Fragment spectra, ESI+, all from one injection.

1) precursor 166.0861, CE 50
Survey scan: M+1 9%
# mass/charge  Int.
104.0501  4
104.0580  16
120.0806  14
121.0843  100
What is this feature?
Ion formula C9H12NO2+; adduct and structure open. Some main peaks are unassigned, so the spectrum may be mixed. Retention 459 s.

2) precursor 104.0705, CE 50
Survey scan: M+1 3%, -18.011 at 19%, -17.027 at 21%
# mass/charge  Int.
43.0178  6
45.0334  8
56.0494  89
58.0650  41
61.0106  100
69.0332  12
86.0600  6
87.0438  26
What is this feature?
Likely formula C4H9NO2 ([M+H]+, ion C4H10NO2+). Retention 459 s.
Ranked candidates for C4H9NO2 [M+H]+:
  (3-aminooxetan-3-yl)methanol, NC1(CO)COC1: 11%
  none of these: 89%
Assigned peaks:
  m/z 87.0438 C4H7O2+ loss of NH3
  m/z 86.0600 C4H8NO+ loss of H2O
  m/z 69.0332 C4H5O+ loss of H2O + NH3
  m/z 58.0650 C3H8N+ loss of CH2O2
  m/z 56.0494 C3H6N+ loss of CH4O2
  m/z 45.0334 C2H5O+ loss of C2H5NO
  m/z 43.0178 C2H3O+ loss of C2H7NO

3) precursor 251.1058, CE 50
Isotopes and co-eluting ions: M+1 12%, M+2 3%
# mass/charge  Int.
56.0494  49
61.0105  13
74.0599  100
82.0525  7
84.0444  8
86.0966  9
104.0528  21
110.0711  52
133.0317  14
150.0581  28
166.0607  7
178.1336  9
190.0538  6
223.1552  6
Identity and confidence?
Likely Thr-Met, CSCCC(NC(=O)C(N)C(C)O)C(=O)O or a close isomer (C9H18N2O4S, [M+H]+). Likely class: Carboxylic acids and derivatives. Retention 459 s.
Ranked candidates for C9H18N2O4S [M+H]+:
  Thr-Met, CSCCC(NC(=O)C(N)C(C)O)C(=O)O: 76%
  none of these: 24%
Assigned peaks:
  m/z 190.0538 C7H12NO3S+ loss of C2H7NO
  m/z 150.0581 C5H12NO2S+ loss of C4H7NO2
  m/z 133.0317 C5H9O2S+ loss of C4H10N2O2
  m/z 104.0528 C4H10NS+ loss of C5H9NO4
  m/z 86.0966 C5H12N+ loss of C4H7NO4S
  m/z 84.0444 C4H6NO+ loss of C5H13NO3S
  m/z 74.0599 C3H8NO+ loss of C6H11NO3S
  m/z 61.0105 C2H5S+ loss of C7H14N2O4
  m/z 56.0494 C3H6N+ loss of C6H13NO4S

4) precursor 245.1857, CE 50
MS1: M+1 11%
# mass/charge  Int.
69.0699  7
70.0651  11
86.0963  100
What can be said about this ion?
[M+H]+ of C12H24N2O3; a weak lead is H-Leu-Ile-OH, CCC(C)C(NC(=O)C(N)CC(C)C)C(=O)O or something close to it. Likely class: Carboxylic acids and derivatives. Retention 459 s.
Assigned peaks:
  m/z 86.0963 C5H12N+ loss of C7H13NO3
  m/z 70.0651 C4H8N+ loss of C8H17NO3
  m/z 69.0699 C5H9+ loss of C7H16N2O3

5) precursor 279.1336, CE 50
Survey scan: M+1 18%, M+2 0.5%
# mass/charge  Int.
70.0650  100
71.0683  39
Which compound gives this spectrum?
Likely formula C14H18N2O4 ([M+H]+, ion C14H19N2O4+). Likely class: Carboxylic acids and derivatives. This scan alone may not settle the call. Retention 459 s.
Ranked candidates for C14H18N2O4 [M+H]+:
  prolyltyrosine, O=C(O)C(Cc1ccc(O)cc1)NC(=O)C1CCCN1: 41%
  none of these: 59%
Assigned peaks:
  m/z 70.0650 C4H8N+

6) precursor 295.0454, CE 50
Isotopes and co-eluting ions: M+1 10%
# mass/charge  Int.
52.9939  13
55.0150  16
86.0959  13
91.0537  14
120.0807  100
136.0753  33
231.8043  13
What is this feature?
By mass alone: 91.0537 C7H7+. Retention 460 s.

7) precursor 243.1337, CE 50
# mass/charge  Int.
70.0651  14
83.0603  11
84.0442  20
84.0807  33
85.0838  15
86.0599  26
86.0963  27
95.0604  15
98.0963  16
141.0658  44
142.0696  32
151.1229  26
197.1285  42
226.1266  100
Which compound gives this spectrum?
Likely formula C11H18N2O4 ([M+H]+, ion C11H19N2O4+). Likely class: Carboxylic acids and derivatives. The spectrum may be mixed. Retention 460 s.
Assigned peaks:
  m/z 197.1285 C10H17N2O2+ loss of CH2O2
  m/z 151.1229 C9H15N2+ loss of C2H4O4
  m/z 141.0658 C6H9N2O2+ loss of C5H10O2
  m/z 98.0963 C6H12N+ loss of C5H7NO4
  m/z 95.0604 C5H7N2+ loss of C6H12O4
  m/z 86.0963 C5H12N+ loss of C6H7NO4
  m/z 86.0599 C4H8NO+ loss of C7H11NO3
  m/z 84.0807 C5H10N+ loss of C6H9NO4
  m/z 84.0442 C4H6NO+ loss of C7H13NO3
  m/z 83.0603 C4H7N2+ loss of C7H12O4
  m/z 70.0651 C4H8N+ loss of C7H11NO4

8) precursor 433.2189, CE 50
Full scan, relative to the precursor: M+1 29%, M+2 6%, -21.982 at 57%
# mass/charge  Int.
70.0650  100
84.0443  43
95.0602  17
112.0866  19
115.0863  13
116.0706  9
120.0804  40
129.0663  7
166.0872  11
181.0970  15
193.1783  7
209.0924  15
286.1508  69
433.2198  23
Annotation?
Likely formula C20H28N6O5 ([M+H]+, ion C20H29N6O5+). Likely class: Polypeptides. Retention 460 s.
Ranked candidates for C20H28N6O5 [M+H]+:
  N=C(N)NCCCC(NC(=O)C1CCC(=O)N1)C(=O)NC(Cc1ccccc1)C(=O)O (in silico): 13%
  none of these: 87%
Assigned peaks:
  m/z 433.2198 C20H29N6O5+ (precursor)
  m/z 286.1508 C11H20N5O4+ loss of C9H9NO
  m/z 209.0924 C10H13N2O3+
  m/z 181.0970 C9H13N2O2+
  m/z 129.0663 C5H9N2O2+
  m/z 120.0804 C8H10N+
  m/z 116.0706 C5H10NO2+
  m/z 115.0863 C5H11N2O+
  m/z 112.0866 C5H10N3+
  m/z 95.0602 C5H7N2+
  m/z 84.0443 C4H6NO+
  m/z 70.0650 C4H8N+

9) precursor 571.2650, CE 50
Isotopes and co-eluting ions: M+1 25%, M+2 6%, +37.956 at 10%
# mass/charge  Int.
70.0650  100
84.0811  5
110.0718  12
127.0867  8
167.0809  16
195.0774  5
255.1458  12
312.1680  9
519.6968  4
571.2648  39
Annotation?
By mass alone: 167.0809 C8H11N2O2+, 127.0867 C6H11N2O+, 84.0811 C5H10N+, 70.0650 C4H8N+. Often a marker: 70.0650 (proline immonium); isomers are possible. Candidate ion formulas, none certain: C22H45N4O9P2+ (score 0.40, explains 84%). Retention 460 s.

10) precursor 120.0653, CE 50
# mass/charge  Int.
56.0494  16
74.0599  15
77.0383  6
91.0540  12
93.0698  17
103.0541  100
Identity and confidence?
Ion formula C4H10NO3+; adduct and structure open. The spectrum may be mixed. Retention 461 s.

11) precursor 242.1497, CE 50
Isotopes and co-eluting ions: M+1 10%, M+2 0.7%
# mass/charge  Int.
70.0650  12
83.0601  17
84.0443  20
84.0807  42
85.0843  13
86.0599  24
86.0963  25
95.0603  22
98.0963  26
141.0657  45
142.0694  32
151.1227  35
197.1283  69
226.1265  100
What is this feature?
Likely formula C11H19N3O3 ([M+H]+, ion C11H20N3O3+). Likely class: Carboxylic acids and derivatives. This scan alone may not settle the call. Retention 461 s.
Ranked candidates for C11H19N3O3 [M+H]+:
  NCCCCC1NC(=O)C2CC(O)CN2C1=O (in silico): 11%
  none of these: 89%
Assigned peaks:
  m/z 197.1283 C10H17N2O2+ loss of CH3NO
  m/z 151.1227 C9H15N2+ loss of C2H5NO3
  m/z 141.0657 C6H9N2O2+ loss of C5H11NO
  m/z 98.0963 C6H12N+ loss of C5H8N2O3
  m/z 95.0603 C5H7N2+ loss of C6H13NO3
  m/z 86.0963 C5H12N+ loss of C6H8N2O3
  m/z 86.0599 C4H8NO+ loss of C7H12N2O2
  m/z 84.0807 C5H10N+ loss of C6H10N2O3
  m/z 84.0443 C4H6NO+ loss of C7H14N2O2
  m/z 83.0601 C4H7N2+ loss of C7H13NO3
  m/z 70.0650 C4H8N+ loss of C7H12N2O3

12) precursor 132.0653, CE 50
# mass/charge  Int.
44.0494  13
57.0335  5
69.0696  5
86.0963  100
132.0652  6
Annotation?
Ion formula C5H10NO3+; adduct and structure open. Some main peaks are unassigned, so the spectrum may be mixed. The spectrum may be mixed. Retention 461 s.

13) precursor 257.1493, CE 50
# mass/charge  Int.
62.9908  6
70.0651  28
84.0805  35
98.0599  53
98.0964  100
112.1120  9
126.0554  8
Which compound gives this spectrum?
Likely formula C12H20N2O4 ([M+H]+, ion C12H21N2O4+). Likely class: Carboxylic acids and derivatives. The spectrum may be mixed. Retention 461 s.
Ranked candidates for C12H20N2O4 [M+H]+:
  CCC(C)C(NC(=O)CN1CCCC1=O)C(=O)O: 10%
  CC(C)CC(NC(=O)C1CCCN1C=O)C(=O)O (in silico): 6%
  CCC(C)C(NC(=O)C1CCCN1C=O)C(=O)O (in silico): 5%
  CC(C)CC(NC(=O)CN1CCCC1=O)C(=O)O: 3%
  none of these: 76%
Assigned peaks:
  m/z 126.0554 C6H8NO2+ loss of C6H13NO2
  m/z 112.1120 C7H14N+ loss of C5H7NO4
  m/z 98.0964 C6H12N+ loss of C6H9NO4
  m/z 98.0599 C5H8NO+ loss of C7H13NO3
  m/z 84.0805 C5H10N+ loss of C7H11NO4
  m/z 70.0651 C4H8N+ loss of C8H13NO4

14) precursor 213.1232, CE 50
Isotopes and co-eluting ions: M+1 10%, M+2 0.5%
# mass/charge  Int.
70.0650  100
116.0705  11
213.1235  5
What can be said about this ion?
[M+H]+ of C10H16N2O3; a weak lead is Pro-Pro, O=C(O)C1CCCN1C(=O)C1CCCN1 or something close to it. Likely class: Carboxylic acids and derivatives. Retention 462 s.
Ranked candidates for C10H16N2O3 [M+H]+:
  Pro-Pro, O=C(O)C1CCCN1C(=O)C1CCCN1: 60%
  none of these: 40%
Assigned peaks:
  m/z 213.1235 C10H17N2O3+ (precursor)
  m/z 116.0705 C5H10NO2+ loss of C5H7NO
  m/z 70.0650 C4H8N+ loss of C6H9NO3

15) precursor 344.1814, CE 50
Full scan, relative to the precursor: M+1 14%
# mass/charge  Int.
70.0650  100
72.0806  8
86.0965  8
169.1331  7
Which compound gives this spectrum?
Likely Pro-Val-Glu, CC(C)C(NC(=O)C1CCCN1)C(=O)NC(CCC(=O)O)C(=O)O or a close isomer (C15H25N3O6, [M+H]+). Retention 463 s.
Ranked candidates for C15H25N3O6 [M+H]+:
  Pro-Val-Glu, CC(C)C(NC(=O)C1CCCN1)C(=O)NC(CCC(=O)O)C(=O)O: 72%
  none of these: 28%
Assigned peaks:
  m/z 169.1331 C9H17N2O+ loss of C6H9NO5
  m/z 86.0965 C5H12N+
  m/z 72.0806 C4H10N+
  m/z 70.0650 C4H8N+

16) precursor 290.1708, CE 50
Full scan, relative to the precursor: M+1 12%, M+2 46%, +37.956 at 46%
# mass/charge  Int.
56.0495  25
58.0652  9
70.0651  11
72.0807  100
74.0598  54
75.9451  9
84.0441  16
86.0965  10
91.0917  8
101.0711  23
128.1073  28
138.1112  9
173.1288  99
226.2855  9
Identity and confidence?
[M+H]+ of C12H23N3O5; a weak lead is Thr-Val-Ala, CC(NC(=O)C(NC(=O)C(N)C(C)O)C(C)C)C(=O)O or something close to it. Retention 463 s.
Ranked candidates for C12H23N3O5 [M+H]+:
  Thr-Val-Ala, CC(NC(=O)C(NC(=O)C(N)C(C)O)C(C)C)C(=O)O: 61%
  none of these: 39%
Assigned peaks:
  m/z 173.1288 C8H17N2O2+ loss of C4H7NO3
  m/z 128.1073 C7H14NO+ loss of C5H10N2O4
  m/z 101.0711 C4H9N2O+ loss of C8H15NO4
  m/z 86.0965 C5H12N+
  m/z 84.0441 C4H6NO+
  m/z 74.0598 C3H8NO+
  m/z 72.0807 C4H10N+
  m/z 70.0651 C4H8N+
  m/z 58.0652 C3H8N+
  m/z 56.0495 C3H6N+

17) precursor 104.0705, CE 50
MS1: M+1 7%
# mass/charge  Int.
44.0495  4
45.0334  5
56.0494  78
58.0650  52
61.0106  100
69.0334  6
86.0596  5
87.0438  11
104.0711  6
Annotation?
Likely formula C4H9NO2 ([M+H]+, ion C4H10NO2+). Retention 464 s.
Ranked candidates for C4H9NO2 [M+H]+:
  (3-aminooxetan-3-yl)methanol, NC1(CO)COC1: 11%
  none of these: 89%
Assigned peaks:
  m/z 104.0711 C4H10NO2+ (precursor)
  m/z 87.0438 C4H7O2+ loss of NH3
  m/z 86.0596 C4H8NO+ loss of H2O
  m/z 69.0334 C4H5O+ loss of H2O + NH3
  m/z 58.0650 C3H8N+ loss of CH2O2
  m/z 56.0494 C3H6N+ loss of CH4O2
  m/z 45.0334 C2H5O+ loss of C2H5NO
  m/z 44.0495 C2H6N+ loss of C2H4O2

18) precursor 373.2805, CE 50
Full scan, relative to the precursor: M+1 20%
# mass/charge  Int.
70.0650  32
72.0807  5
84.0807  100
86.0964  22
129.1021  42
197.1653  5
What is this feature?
[M+H]+ of C18H36N4O4; a weak lead is Leu-Lys-Leu, CC(C)CC(N)C(=O)NC(CCCCN)C(=O)NC(CC(C)C)C(=O)O or something close to it. Likely class: Polypeptides. Retention 464 s.
Assigned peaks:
  m/z 197.1653 C11H21N2O+ loss of C7H16N2O3
  m/z 129.1021 C6H13N2O+
  m/z 86.0964 C5H12N+
  m/z 84.0807 C5H10N+
  m/z 72.0807 C4H10N+
  m/z 70.0650 C4H8N+

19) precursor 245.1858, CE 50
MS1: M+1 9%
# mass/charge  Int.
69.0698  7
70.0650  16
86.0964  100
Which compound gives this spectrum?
[M+H]+ of C12H24N2O3; a weak lead is H-Leu-Ile-OH, CCC(C)C(NC(=O)C(N)CC(C)C)C(=O)O or something close to it. Likely class: Carboxylic acids and derivatives. Retention 464 s.
Assigned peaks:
  m/z 86.0964 C5H12N+ loss of C7H13NO3
  m/z 70.0650 C4H8N+ loss of C8H17NO3
  m/z 69.0698 C5H9+ loss of C7H16N2O3

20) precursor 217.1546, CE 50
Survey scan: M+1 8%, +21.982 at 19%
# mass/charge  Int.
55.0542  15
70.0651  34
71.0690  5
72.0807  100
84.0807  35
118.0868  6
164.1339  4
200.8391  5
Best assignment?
Likely formula C10H20N2O3 ([M+H]+, ion C10H21N2O3+). Retention 464 s.
Ranked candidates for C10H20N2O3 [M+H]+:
  Valylvaline, CC(C)C(N)C(=O)NC(C(=O)O)C(C)C: 13%
  none of these: 87%
Assigned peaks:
  m/z 118.0868 C5H12NO2+ loss of C5H9NO
  m/z 84.0807 C5H10N+ loss of C5H11NO3
  m/z 72.0807 C4H10N+ loss of C6H11NO3
  m/z 70.0651 C4H8N+ loss of C6H13NO3
  m/z 55.0542 C4H7+ loss of C6H14N2O3

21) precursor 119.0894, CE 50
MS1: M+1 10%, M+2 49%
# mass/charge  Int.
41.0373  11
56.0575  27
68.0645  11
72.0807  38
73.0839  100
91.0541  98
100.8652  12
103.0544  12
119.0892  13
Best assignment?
Losses from the precursor: CH2O2 to 73.0839. Retention 464 s.

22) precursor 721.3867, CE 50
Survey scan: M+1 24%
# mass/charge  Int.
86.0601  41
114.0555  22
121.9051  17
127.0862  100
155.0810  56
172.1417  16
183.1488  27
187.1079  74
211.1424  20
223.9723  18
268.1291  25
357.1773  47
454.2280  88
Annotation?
Likely formula C33H52N8O10 ([M+H]+, ion C33H53N8O10+). Likely class: Polypeptides. Retention 465 s.
Ranked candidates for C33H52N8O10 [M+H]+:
  CC(C)CC(NC(=O)C1CCCN1)C(=O)NCC(=O)N1CCCC1C(=O)N1CC(O)CC1C(=O)NCC(=O)N1CCCC1C(=O)NC(C)C(=O)O (in silico): 12%
  CCC(C)C(NC(=O)C1CCCN1)C(=O)NCC(=O)N1CCCC1C(=O)N1CC(O)CC1C(=O)NCC(=O)N1CCCC1C(=O)NC(C)C(=O)O (in silico): 3%
  none of these: 85%
Assigned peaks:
  m/z 268.1291 C12H18N3O4+
  m/z 211.1424 C9H17N5O+•
  m/z 187.1079 C8H15N2O3+
  m/z 183.1488 C10H19N2O+
  m/z 155.0810 C7H11N2O2+
  m/z 127.0862 C6H11N2O+
  m/z 114.0555 C5H8NO2+
  m/z 86.0601 C4H8NO+

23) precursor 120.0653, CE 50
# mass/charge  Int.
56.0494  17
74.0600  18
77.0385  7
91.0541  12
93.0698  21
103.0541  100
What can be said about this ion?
Ion formula C4H10NO3+; adduct and structure open. The spectrum may be mixed. Retention 466 s.

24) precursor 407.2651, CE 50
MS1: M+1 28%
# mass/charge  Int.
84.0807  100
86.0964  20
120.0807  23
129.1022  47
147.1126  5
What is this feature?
[M+H]+ of C21H34N4O4; a weak lead is Lys-Phe-Leu, CC(C)CC(NC(=O)C(Cc1ccccc1)NC(=O)C(N)CCCCN)C(=O)O or something close to it. Likely class: Polypeptides. Retention 466 s.
Ranked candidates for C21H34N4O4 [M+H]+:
  Lys-Phe-Leu, CC(C)CC(NC(=O)C(Cc1ccccc1)NC(=O)C(N)CCCCN)C(=O)O: 8%
  Lys-Phe-Ile, CCC(C)C(NC(=O)C(Cc1ccccc1)NC(=O)C(N)CCCCN)C(=O)O: 5%
  none of these: 87%
Assigned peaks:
  m/z 147.1126 C6H15N2O2+
  m/z 129.1022 C6H13N2O+
  m/z 120.0807 C8H10N+
  m/z 86.0964 C5H12N+
  m/z 84.0807 C5H10N+

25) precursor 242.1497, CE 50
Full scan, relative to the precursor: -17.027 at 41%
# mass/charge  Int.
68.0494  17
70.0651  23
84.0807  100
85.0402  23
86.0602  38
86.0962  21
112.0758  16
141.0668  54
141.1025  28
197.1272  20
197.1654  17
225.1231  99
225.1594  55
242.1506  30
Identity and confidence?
Ion formula probably C11H20N3O3+. Possibly formed in the source. Retention 466 s.
Assigned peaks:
  m/z 242.1506 C11H20N3O3+ (precursor)
  m/z 225.1231 C11H17N2O3+ loss of NH3
  m/z 141.1025 C7H13N2O+ loss of C4H7NO2
  m/z 112.0758 C6H10NO+ loss of C5H10N2O2
  m/z 86.0962 C5H12N+ loss of C6H8N2O3
  m/z 86.0602 C4H8NO+ loss of C7H12N2O2
  m/z 85.0402 C3H5N2O+ loss of C8H15NO2
  m/z 84.0807 C5H10N+ loss of C6H10N2O3
  m/z 70.0651 C4H8N+ loss of C7H12N2O3
  m/z 68.0494 C4H6N+ loss of C7H14N2O3

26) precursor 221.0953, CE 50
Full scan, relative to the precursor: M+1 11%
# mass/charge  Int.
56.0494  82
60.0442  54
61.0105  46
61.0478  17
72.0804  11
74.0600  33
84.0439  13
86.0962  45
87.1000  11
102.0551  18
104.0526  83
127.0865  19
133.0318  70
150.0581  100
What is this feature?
Likely Alanyl-methionine, CSCCC(NC(=O)C(C)N)C(=O)O or a close isomer (C8H16N2O3S, [M+H]+). Likely class: Carboxylic acids and derivatives. Retention 466 s.
Ranked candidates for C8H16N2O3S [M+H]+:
  Alanyl-methionine, CSCCC(NC(=O)C(C)N)C(=O)O: 74%
  none of these: 26%
Assigned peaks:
  m/z 150.0581 C5H12NO2S+ loss of C3H5NO
  m/z 133.0318 C5H9O2S+ loss of C3H8N2O
  m/z 127.0865 C6H11N2O+ loss of C2H6O2S
  m/z 104.0526 C4H10NS+ loss of C4H7NO3
  m/z 102.0551 C4H8NO2+ loss of C4H9NOS
  m/z 86.0962 C5H12N+ loss of C3H5NO3S
  m/z 84.0439 C4H6NO+ loss of C4H11NO2S
  m/z 74.0600 C3H8NO+ loss of C5H9NO2S
  m/z 72.0804 C4H10N+ loss of C4H7NO3S
  m/z 61.0105 C2H5S+ loss of C6H12N2O3
  m/z 60.0442 C2H6NO+ loss of C6H11NO2S
  m/z 56.0494 C3H6N+ loss of C5H11NO3S

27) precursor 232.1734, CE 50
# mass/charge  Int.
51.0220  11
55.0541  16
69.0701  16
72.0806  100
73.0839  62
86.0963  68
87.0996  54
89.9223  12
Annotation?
[M+H]+ of C11H22N2O3; a weak lead is ValylIsoleucine, CCC(C)C(NC(=O)C(N)C(C)C)C(=O)O or something close to it. Likely class: Carboxylic acids and derivatives. The selected precursor is its M+1 isotope peak. Retention 466 s.

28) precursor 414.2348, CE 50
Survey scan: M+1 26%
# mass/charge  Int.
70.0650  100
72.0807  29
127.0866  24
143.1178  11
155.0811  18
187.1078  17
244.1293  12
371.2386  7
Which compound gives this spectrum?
[M+H]+ of C18H31N5O6; a weak lead is CC(N)C(=O)NC(C(=O)NCC(=O)N1CCCC1C(=O)NC(C)C(=O)O)C(C)C or something close to it. Likely class: Polypeptides. Retention 466 s.
Ranked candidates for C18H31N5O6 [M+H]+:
  CC(N)C(=O)NC(C(=O)NCC(=O)N1CCCC1C(=O)NC(C)C(=O)O)C(C)C: 39%
  CC(NC(=O)C1CCCN1C(=O)CNC(=O)C(C)NC(=O)C(N)C(C)C)C(=O)O (in silico): 3%
  none of these: 58%
Assigned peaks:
  m/z 244.1293 C10H18N3O4+ loss of C8H14N2O2
  m/z 187.1078 C8H15N2O3+
  m/z 155.0811 C7H11N2O2+
  m/z 143.1178 C7H15N2O+
  m/z 127.0866 C6H11N2O+
  m/z 72.0807 C4H10N+
  m/z 70.0650 C4H8N+

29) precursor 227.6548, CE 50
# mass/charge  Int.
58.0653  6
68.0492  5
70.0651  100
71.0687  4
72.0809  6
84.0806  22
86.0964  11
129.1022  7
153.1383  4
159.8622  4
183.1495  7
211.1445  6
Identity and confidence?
Not annotated. Retention 466 s.

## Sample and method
Source: Escherichia coli
MS platform: Thermo Orbitrap Exploris 240
Sample: material: culture supernatant; time: 2 h; treatment: untreated growth control; strain: clinical isolate
Title: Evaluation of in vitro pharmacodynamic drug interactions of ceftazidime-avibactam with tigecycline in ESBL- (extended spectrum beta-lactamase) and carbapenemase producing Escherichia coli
